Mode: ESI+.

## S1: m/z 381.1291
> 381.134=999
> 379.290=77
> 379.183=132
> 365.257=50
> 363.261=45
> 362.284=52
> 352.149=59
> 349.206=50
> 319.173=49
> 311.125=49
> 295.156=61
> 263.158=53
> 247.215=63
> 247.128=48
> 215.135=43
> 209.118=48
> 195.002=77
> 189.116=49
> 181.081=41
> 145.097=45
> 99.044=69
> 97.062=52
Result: Ion formula C20H22NaO6+; adduct and structure open. This ion alone may not settle the call. RT = 5.2 min

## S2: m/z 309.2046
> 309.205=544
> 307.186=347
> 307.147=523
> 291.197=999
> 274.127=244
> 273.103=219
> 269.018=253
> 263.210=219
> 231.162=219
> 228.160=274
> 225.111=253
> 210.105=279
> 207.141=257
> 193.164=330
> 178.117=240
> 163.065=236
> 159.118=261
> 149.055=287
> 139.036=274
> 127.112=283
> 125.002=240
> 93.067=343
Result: Ion formula probably C18H29O4+. A better scan would help confirm this. Some main peaks are unassigned, so the spectrum may be mixed. RT = 5.2 min

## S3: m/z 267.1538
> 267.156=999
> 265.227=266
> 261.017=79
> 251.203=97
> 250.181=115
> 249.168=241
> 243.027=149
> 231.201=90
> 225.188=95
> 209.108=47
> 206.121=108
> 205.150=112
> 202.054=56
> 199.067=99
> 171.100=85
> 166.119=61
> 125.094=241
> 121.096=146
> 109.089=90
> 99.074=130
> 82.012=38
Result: Precursor loses C6H10O4 to 121.096. Fragments with one fitting formula: 121.096 C4H13N2O2+. RT = 5.1 min

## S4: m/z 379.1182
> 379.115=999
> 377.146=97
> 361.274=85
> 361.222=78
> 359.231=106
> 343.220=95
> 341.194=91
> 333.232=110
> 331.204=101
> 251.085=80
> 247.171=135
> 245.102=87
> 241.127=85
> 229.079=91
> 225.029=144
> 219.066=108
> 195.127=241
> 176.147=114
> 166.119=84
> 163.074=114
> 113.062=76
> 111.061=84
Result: Ion formula probably C20H20NaO6+. This ion alone may not settle the call. RT = 5.1 min

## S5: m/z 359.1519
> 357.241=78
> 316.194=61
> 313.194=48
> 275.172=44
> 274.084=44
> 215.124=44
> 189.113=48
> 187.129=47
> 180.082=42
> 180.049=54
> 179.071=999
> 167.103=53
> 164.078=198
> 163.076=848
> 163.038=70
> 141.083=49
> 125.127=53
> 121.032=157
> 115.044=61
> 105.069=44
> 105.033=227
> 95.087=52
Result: Likely formula C20H22O6 ([M+H]+, ion C20H23O6+). A better scan would help confirm this. (p = 0.71). RT = 5.2 min.
Peak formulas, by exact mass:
- 189.113 = C9H17O4+
- 179.071 = C10H11O3+
- 163.076 = C10H11O2+
- 163.038 = C9H7O3+
- 105.069 = C8H9+
- 105.033 = C7H5O+
- 95.087 = C7H11+

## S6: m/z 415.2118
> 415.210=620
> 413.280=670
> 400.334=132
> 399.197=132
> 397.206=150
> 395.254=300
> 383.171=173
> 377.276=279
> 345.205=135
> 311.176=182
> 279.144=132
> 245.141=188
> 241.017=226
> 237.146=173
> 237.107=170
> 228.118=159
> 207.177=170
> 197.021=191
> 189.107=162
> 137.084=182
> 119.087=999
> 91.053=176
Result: Ion formula probably C24H31O6+. A better scan would help confirm this. Some main peaks are unassigned, so the spectrum may be mixed. RT = 5.2 min

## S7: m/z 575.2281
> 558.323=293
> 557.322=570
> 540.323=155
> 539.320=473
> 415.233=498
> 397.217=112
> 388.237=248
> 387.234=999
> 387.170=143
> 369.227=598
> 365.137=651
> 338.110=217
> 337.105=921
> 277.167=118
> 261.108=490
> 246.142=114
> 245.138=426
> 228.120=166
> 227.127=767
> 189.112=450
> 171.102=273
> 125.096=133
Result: Ion formula probably C31H36NaO9+. A better scan would help confirm this. (p = 0.73). RT = 5.1 min.
Peak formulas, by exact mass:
- 387.234 = C27H31O2+
- 387.170 = C29H23O+
- 277.167 = C13H25O6+
- 261.108 = C13H18NaO4+
- 189.112 = C9H17O4+
- 171.102 = C9H15O3+
- 125.096 = C8H13O+

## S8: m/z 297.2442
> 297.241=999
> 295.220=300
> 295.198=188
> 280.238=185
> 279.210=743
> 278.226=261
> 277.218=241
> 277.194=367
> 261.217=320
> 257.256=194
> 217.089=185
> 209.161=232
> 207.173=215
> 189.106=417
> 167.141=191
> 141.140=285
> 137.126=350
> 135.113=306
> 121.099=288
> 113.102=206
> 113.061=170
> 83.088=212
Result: Ion formula probably C18H33O3+. A better scan would help confirm this. Some main peaks are unassigned, so the spectrum may be mixed. RT = 5.2 min

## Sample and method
Source given for the study: environmental samples
Mass spectrometer: maXis
Study design: Soil swabs were collected near human cadavers placed outdoors at three facilities across four seasons to follow metabolite changes during decomposition. Blank swabs and solvent blanks were included.
This injection: setting: semi-arid steppe facility; method: reverse phase C18, positive ESI, maXis II; treatment: cadaver decomposition; material: soil swab near human cadaver
Project: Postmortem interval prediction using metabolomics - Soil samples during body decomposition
